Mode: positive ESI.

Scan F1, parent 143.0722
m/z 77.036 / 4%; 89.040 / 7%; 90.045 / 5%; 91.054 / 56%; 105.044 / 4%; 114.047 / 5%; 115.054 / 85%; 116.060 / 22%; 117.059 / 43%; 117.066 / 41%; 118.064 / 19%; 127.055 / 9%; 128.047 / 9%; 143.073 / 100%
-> By mass alone: 127.055 C10H7+, 115.054 C9H7+, 89.040 C7H5+. Retention 2.0 min.

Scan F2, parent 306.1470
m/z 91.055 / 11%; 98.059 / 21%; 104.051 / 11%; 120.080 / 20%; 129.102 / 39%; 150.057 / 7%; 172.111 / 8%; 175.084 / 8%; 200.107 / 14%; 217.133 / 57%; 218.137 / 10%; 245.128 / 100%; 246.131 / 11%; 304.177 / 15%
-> Tentative composition C12H24N3O4S+. A better scan would help confirm this. Retention 2.1 min.

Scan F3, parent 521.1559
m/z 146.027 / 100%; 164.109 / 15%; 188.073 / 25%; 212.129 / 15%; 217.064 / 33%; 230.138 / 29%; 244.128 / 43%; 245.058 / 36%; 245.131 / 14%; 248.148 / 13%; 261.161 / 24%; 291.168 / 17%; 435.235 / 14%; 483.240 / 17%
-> No confident match or formula. Retention 2.1 min.

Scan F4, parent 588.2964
m/z 127.087 / 14% C6H11N2O+; 129.101 / 19%; 130.105 / 11%; 131.111 / 11%; 185.063 / 10%; 187.108 / 52% C8H15N2O3+; 188.065 / 18%; 202.080 / 31%; 259.095 / 12%; 268.105 / 11%; 285.119 / 100%; 303.132 / 43%; 384.184 / 21%; 558.012 / 13%
-> Tentative composition C24H42N7O10+. A better scan would help confirm this. Retention 2.1 min.

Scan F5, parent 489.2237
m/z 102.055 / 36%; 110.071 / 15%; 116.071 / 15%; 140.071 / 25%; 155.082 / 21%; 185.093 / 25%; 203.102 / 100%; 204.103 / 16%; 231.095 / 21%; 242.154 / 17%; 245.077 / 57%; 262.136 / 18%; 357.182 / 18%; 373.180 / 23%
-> Neutral losses: C5H8O4 to 357.182. By mass alone: 140.071 C7H10NO2+, 116.071 C5H10NO2+, 102.055 C4H8NO2+. Retention 2.1 min.

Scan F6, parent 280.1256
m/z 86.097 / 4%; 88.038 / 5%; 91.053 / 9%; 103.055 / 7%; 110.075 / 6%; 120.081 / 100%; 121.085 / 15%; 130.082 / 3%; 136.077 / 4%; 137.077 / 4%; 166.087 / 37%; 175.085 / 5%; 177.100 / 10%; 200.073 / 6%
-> By mass alone: 120.081 C8H10N+. Possible markers: 120.081 (phenylalanine immonium). Retention 2.1 min.

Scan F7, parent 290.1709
m/z 84.044 / 34% C4H6NO+; 84.079 / 34%; 85.045 / 15%; 86.061 / 16% C4H8NO+; 86.097 / 81% C5H12N+; 110.071 / 29% C5H8N3+; 129.102 / 43% C6H13N2O+; 131.081 / 18% C5H11N2O2+; 132.102 / 100% C6H14NO2+; 143.119 / 93%; 189.123 / 36% C8H17N2O3+; 215.141 / 27%; 219.157 / 23%; 240.134 / 15% C11H18N3O3+ (CH6O2 lost)
-> Tentative composition C12H24N3O5+. Retention 2.1 min.
Candidates for C12H23N3O5 [M+H]+, with the chance of each: Ala-Ser-Ile, CCC(C)C(NC(=O)C(CO)NC(=O)C(C)N)C(=O)O: 0.07; Thr-Gly-Ile, CCC(C)C(NC(=O)CNC(=O)C(N)C(C)O)C(=O)O: 0.06; Gly-Thr-Leu, CC(C)CC(NC(=O)C(NC(=O)CN)C(C)O)C(=O)O: 0.05; Gly-Thr-Ile, CCC(C)C(NC(=O)C(NC(=O)CN)C(C)O)C(=O)O: 0.04; Thr-Gly-Leu, CC(C)CC(NC(=O)CNC(=O)C(N)C(C)O)C(=O)O: 0.04; none of these: 0.74

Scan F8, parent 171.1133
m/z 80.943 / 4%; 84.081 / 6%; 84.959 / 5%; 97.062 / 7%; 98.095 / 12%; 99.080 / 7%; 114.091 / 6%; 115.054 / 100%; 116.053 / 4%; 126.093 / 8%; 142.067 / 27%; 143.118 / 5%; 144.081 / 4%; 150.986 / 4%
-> The ion is C8H15N2O2+. A better scan would help confirm this. Some main peaks are unassigned, so the spectrum may be mixed. Retention 2.1 min.

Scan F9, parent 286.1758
m/z 84.080 / 43% C5H10N+; 86.096 / 28% C5H12N+; 93.044 / 9% C5H5N2+; 110.070 / 25%; 116.070 / 16% C5H10NO2+; 120.081 / 12% C8H10N+; 127.086 / 100% C6H11N2O+; 128.090 / 10%; 129.101 / 22%; 155.081 / 42% C7H11N2O2+; 156.073 / 11%; 170.059 / 12%; 229.153 / 72%; 253.172 / 9%
-> Ion C13H24N3O4+, likely [M+H]+ of C13H23N3O4; structure open. A better scan would help confirm this. Retention 2.1 min.
Candidates for C13H23N3O4 [M+H]+, with the chance of each: Gly-Pro-Ile, CCC(C)C(NC(=O)C1CCCN1C(=O)CN)C(=O)O: 0.11; Gly-Pro-Leu, CC(C)CC(NC(=O)C1CCCN1C(=O)CN)C(=O)O: 0.07; none of these: 0.82

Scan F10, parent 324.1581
m/z 84.082 / 32% C5H10N+; 110.072 / 29%; 120.081 / 99% C8H10N+; 130.066 / 58% C9H8N+; 152.060 / 18%; 175.120 / 21%; 177.103 / 49%; 195.087 / 46%; 211.143 / 19%; 213.126 / 60% C13H18NaO+; 255.106 / 24%; 272.137 / 100% C15H21NaO3+•; 276.112 / 18%; 306.143 / 17%
-> Tentative composition C18H23NNaO3+. A better scan would help confirm this. Retention 2.1 min.

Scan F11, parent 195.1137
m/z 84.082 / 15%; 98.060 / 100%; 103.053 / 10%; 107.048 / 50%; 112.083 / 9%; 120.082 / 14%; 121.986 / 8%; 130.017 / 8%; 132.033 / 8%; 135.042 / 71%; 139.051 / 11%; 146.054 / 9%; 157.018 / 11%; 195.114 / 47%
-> The ion is C10H15N2O2+. A better scan would help confirm this. Retention 2.1 min.

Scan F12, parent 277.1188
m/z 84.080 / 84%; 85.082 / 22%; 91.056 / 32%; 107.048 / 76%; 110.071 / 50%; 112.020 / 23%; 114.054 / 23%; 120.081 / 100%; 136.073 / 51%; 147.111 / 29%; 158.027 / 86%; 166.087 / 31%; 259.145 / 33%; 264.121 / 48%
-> Tentative composition C14H17N2O4+. Retention 2.2 min.

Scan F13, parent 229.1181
m/z 84.044 / 73% C4H6NO+; 84.080 / 13% C5H10N+; 85.047 / 3%; 86.096 / 68% C5H12N+; 87.101 / 3%; 94.066 / 3%; 110.072 / 4%; 116.070 / 100% C5H10NO2+; 117.073 / 3%; 118.086 / 9% C5H12NO2+; 118.944 / 4%; 138.089 / 3%; 141.101 / 5% C7H13N2O+ (C3H4O3 lost); 183.115 / 11%
-> Tentatively Pyroglutamylvaline, CC(C)C(NC(=O)C1CCC(=O)N1)C(=O)O or a related isomer (C10H16N2O4, [M+H]+). Class: Carboxylic acids and derivatives. Retention 2.2 min.

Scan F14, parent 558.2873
m/z 86.059 / 30% C4H8NO+; 86.096 / 29% C5H12N+; 129.101 / 35%; 130.050 / 20% C5H8NO3+; 143.081 / 23% C6H11N2O2+; 147.076 / 52% C5H11N2O3+; 155.082 / 21% C7H11N2O2+; 171.077 / 88% C7H11N2O3+; 226.120 / 21%; 247.114 / 25% C7H15N6O4+; 260.158 / 33%; 284.163 / 56% C14H18N7+; 417.180 / 32%; 430.228 / 100%
-> Ion C23H40N7O9+, likely [M+H]+ of C23H39N7O9; structure open. Class: Carboxylic acids and derivatives. A better scan would help confirm this. Retention 2.2 min.

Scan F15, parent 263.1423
m/z 84.044 / 31% C4H6NO+; 84.080 / 65% C5H10N+; 86.097 / 100% C5H12N+; 110.070 / 27%; 120.080 / 16%; 122.060 / 21% C7H8NO+; 129.104 / 22%; 130.048 / 12%; 130.085 / 10%; 133.032 / 11% C5H9O2S+; 157.134 / 21% C8H17N2O+; 167.080 / 50%; 195.076 / 21%; 244.166 / 20%
-> Ion C11H23N2O3S+, likely [M+H]+ of C11H22N2O3S; structure open. Class: Carboxylic acids and derivatives. A better scan would help confirm this. Retention 2.2 min.

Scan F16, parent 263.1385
m/z 84.080 / 34% C5H10N+; 86.096 / 100% C5H12N+; 98.061 / 10% C5H8NO+; 104.052 / 8%; 110.070 / 26%; 120.081 / 42% C8H10N+; 129.103 / 20% C6H13N2O+; 130.086 / 11% C6H12NO2+; 133.031 / 9%; 147.112 / 21%; 150.060 / 7%; 157.133 / 10%; 244.167 / 10%; 263.142 / 6% C14H19N2O3+ (precursor)
-> Tentative composition C14H19N2O3+. A better scan would help confirm this. Retention 2.3 min.

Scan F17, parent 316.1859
m/z 84.044 / 9% C4H6NO+; 84.080 / 14% C5H10N+; 86.097 / 89% C5H12N+; 87.054 / 11%; 110.070 / 12% C5H8N3+; 116.071 / 76% C5H10NO2+; 128.106 / 8%; 129.103 / 18% C6H13N2O+; 169.133 / 8% C9H17N2O+; 173.129 / 100% C8H17N2O2+; 188.072 / 12%; 201.124 / 17% C9H17N2O3+; 216.124 / 12% C10H18NO4+; 272.134 / 18%
-> Tentatively Leu-Ser-Pro, CC(C)CC(N)C(=O)NC(CO)C(=O)N1CCCC1C(=O)O or a related isomer (C14H25N3O5, [M+H]+). Retention 2.3 min.
Candidates for C14H25N3O5 [M+H]+, with the chance of each: Leu-Ser-Pro, CC(C)CC(N)C(=O)NC(CO)C(=O)N1CCCC1C(=O)O: 0.07; Ser-Ile-Pro, CCC(C)C(NC(=O)C(N)CO)C(=O)N1CCCC1C(=O)O: 0.07; Ser-Leu-Pro, CC(C)CC(NC(=O)C(N)CO)C(=O)N1CCCC1C(=O)O: 0.07; none of these: 0.79

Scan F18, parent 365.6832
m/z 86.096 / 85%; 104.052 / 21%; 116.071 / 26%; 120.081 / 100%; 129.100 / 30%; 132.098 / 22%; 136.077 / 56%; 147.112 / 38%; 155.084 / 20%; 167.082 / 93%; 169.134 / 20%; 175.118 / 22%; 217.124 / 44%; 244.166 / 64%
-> By mass alone: 120.081 C8H10N+, 116.071 C5H10NO2+, 86.096 C5H12N+. Possible markers: 120.081 (phenylalanine immonium), 86.096 (leucine or isoleucine immonium). Retention 2.4 min.

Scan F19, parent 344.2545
m/z 86.096 / 100% C5H12N+; 87.100 / 6%; 112.087 / 7% C5H10N3+; 155.082 / 7% C7H11N2O2+; 156.079 / 6%; 164.080 / 7%; 169.109 / 7%; 183.150 / 37% C10H19N2O+; 185.165 / 39% C10H21N2O+; 197.106 / 7%; 214.129 / 15%; 229.154 / 41% C11H21N2O3+; 231.171 / 9% C11H23N2O3+; 245.184 / 11%
-> Tentatively Leu-Val-Ile, CCC(C)C(NC(=O)C(NC(=O)C(N)CC(C)C)C(C)C)C(=O)O or a related isomer (C17H33N3O4, [M+H]+). Retention 2.6 min.

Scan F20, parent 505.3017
m/z 84.081 / 2%; 86.096 / 15% C5H12N+; 110.072 / 3%; 116.072 / 2%; 120.081 / 7% C8H10N+; 127.085 / 2%; 136.076 / 32% C8H10NO+; 137.080 / 6%; 183.149 / 3%; 211.145 / 2%; 229.154 / 100% C11H21N2O3+; 230.158 / 14%; 249.159 / 10% C14H21N2O2+; 250.164 / 3%
-> Tentatively CCC(C)C(NC(=O)C1CCCN1C(=O)C(NC(=O)C(N)Cc1ccc(O)cc1)C(C)CC)C(=O)O or a related isomer (C26H40N4O6, [M+H]+). Retention 2.7 min.
Candidates for C26H40N4O6 [M+H]+, with the chance of each: CCC(C)C(NC(=O)C1CCCN1C(=O)C(NC(=O)C(N)Cc1ccc(O)cc1)C(C)CC)C(=O)O: 0.38; CCC(C)C(NC(=O)C1CCCN1C(=O)C(CC(C)C)NC(=O)C(N)Cc1ccc(O)cc1)C(=O)O (in silico): 0.03; CCC(C)C(NC(=O)C(N)Cc1ccc(O)cc1)C(=O)N1CCCC1C(=O)NC(CC(C)C)C(=O)O (in silico): 0.03; none of these: 0.56

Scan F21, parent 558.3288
m/z 86.096 / 4%; 98.061 / 2%; 110.073 / 2%; 126.055 / 5% C6H8NO2+; 171.150 / 6% C9H19N2O+; 195.112 / 4% C10H15N2O2+; 197.128 / 2%; 199.143 / 5%; 263.139 / 100% C14H19N2O3+; 264.142 / 19%; 265.146 / 3%; 360.191 / 90% C19H26N3O4+; 361.194 / 23%; 362.197 / 3%
-> Likely CC(C)C(N)C(=O)NC(C(=O)N1CCCC1C(=O)N1CCCC1C(=O)NC(Cc1ccccc1)C(=O)O)C(C)C or a close isomer (C29H43N5O6, [M+H]+). Class: Polypeptides. Retention 2.7 min.
Candidates for C29H43N5O6 [M+H]+, with the chance of each: CC(C)C(N)C(=O)NC(C(=O)N1CCCC1C(=O)N1CCCC1C(=O)NC(Cc1ccccc1)C(=O)O)C(C)C: 0.78; none of these: 0.22

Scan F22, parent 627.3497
m/z 120.081 / 10% C8H10N+; 127.085 / 9%; 155.081 / 26% C7H11N2O2+; 217.133 / 40% C13H17N2O+; 229.154 / 93% C11H21N2O3+; 230.156 / 9%; 245.129 / 20% C14H17N2O2+; 286.177 / 48% C13H24N3O4+; 287.180 / 10%; 337.226 / 10% C22H29N2O+; 383.229 / 100% C18H31N4O5+; 384.233 / 25%; 530.298 / 9% C27H40N5O6+ (C5H7NO lost); 627.349 / 17% C32H47N6O7+ (precursor)
-> Likely Isoleucine, L-prolyl-phenylalanyl-prolylglycyl-prolyl-, CCC(C)C(NC(=O)C1CCCN1C(=O)CNC(=O)C1CCCN1C(=O)C(Cc1ccccc1)NC(=O)C1CCCN1)C(=O)O or a close isomer (C32H46N6O7, [M+H]+). Class: Polypeptides. Retention 2.7 min.
Candidates for C32H46N6O7 [M+H]+, with the chance of each: Isoleucine, L-prolyl-phenylalanyl-prolylglycyl-prolyl-, CCC(C)C(NC(=O)C1CCCN1C(=O)CNC(=O)C1CCCN1C(=O)C(Cc1ccccc1)NC(=O)C1CCCN1)C(=O)O: 0.70; CC(C)CC(NC(=O)C1CCCN1C(=O)CNC(=O)C1CCCN1C(=O)C(Cc1ccccc1)NC(=O)C1CCCN1)C(=O)O (in silico): 0.03; none of these: 0.27

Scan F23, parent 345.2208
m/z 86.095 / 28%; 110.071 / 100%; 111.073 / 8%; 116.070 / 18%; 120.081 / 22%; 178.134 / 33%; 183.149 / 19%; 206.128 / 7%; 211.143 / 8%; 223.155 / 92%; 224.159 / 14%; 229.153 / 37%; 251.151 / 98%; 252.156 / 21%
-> Probably not a sample metabolite as such: magnesium adduct ion, MgC13H34N2O5Na+. Retention 2.7 min.

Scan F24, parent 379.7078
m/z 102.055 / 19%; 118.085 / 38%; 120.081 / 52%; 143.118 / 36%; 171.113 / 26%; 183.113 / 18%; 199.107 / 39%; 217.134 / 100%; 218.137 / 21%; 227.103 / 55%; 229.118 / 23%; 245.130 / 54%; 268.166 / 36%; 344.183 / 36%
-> By mass alone: 120.081 C8H10N+, 118.085 C5H12NO2+, 102.055 C4H8NO2+. Possible markers: 120.081 (phenylalanine immonium). Retention 2.8 min.

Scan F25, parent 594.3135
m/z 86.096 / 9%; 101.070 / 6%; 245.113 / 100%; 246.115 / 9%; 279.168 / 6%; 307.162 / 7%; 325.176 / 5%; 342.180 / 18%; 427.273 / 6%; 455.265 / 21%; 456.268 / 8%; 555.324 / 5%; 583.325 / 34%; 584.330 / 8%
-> By mass alone: 101.070 C4H9N2O+, 86.096 C5H12N+. Retention 2.8 min.

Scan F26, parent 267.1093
m/z 86.096 / 15% C5H12N+; 103.056 / 7%; 109.075 / 10% C6H9N2+; 115.087 / 10% C5H11N2O+; 120.080 / 15% C8H10N+; 127.087 / 100% C6H11N2O+; 128.019 / 7%; 130.067 / 16%; 137.067 / 13%; 155.080 / 38%; 156.082 / 7%; 172.111 / 8%; 217.134 / 11%; 257.148 / 12%
-> Ion C11H15N4O4+, likely [M+H]+ of C11H14N4O4; structure open. Retention 2.8 min.

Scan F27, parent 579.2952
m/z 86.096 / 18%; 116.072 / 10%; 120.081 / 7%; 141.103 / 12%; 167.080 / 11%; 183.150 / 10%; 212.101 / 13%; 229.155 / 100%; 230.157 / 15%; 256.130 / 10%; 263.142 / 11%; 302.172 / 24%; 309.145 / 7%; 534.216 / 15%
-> By mass alone: 141.103 C7H13N2O+, 120.081 C8H10N+, 86.096 C5H12N+. Possible markers: 86.096 (leucine or isoleucine immonium). Retention 2.8 min.

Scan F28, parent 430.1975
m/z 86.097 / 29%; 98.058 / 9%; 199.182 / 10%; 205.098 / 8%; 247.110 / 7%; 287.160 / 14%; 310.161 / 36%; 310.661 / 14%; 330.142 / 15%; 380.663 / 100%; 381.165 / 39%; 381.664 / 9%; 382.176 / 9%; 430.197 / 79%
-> By mass alone: 86.097 C5H12N+. Possible markers: 86.097 (leucine or isoleucine immonium). Retention 2.9 min.

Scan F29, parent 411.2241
m/z 84.043 / 22%; 86.098 / 21%; 127.088 / 22% C6H11N2O+; 155.082 / 22% C7H11N2O2+; 167.082 / 28% C8H11N2O2+; 169.134 / 100% C9H17N2O+; 195.075 / 57%; 197.130 / 30%; 213.089 / 29% C12H11N3O+•; 215.139 / 53% C10H19N2O3+; 272.159 / 18% C12H22N3O4+; 338.138 / 27%; 367.232 / 46% C18H31N4O4+ (CO2 lost); 409.225 / 16%
-> Tentative composition C19H31N4O6+. A better scan would help confirm this. Retention 2.9 min.

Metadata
Source given for the study: multiple bacteria species
MS platform: maXis
Study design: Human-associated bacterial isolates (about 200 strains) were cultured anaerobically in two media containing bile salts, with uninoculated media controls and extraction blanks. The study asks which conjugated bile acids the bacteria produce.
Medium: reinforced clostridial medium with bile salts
Strain: Bacteroides sp. 2_1_16
Method: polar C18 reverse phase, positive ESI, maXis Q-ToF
Material: bacterial culture
Time: 72 h anaerobic incubation
Extract: methanol
Project: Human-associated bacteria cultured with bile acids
